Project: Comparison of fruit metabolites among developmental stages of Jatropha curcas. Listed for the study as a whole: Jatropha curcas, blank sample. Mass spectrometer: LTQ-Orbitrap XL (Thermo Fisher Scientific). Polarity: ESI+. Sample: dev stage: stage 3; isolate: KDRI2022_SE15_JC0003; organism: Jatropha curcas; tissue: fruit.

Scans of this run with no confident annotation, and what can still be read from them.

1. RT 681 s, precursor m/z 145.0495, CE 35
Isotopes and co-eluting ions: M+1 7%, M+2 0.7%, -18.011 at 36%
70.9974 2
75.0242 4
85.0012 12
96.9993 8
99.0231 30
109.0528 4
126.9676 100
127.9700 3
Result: Best ion formula, uncertain: C6H9O4+. Much of the strong signal is not assigned to this ion.

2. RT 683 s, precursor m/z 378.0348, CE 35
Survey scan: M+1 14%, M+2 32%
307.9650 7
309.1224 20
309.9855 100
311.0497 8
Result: Reads as inorganic or metal-containing ion. This scan alone may not settle the call.

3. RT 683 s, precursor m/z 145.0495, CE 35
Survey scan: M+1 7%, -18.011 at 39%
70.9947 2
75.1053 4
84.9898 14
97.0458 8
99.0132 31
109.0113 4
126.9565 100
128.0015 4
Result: Best ion formula, uncertain: C6H9O4+. This scan alone may not settle the call. Much of the strong signal is not assigned to this ion.
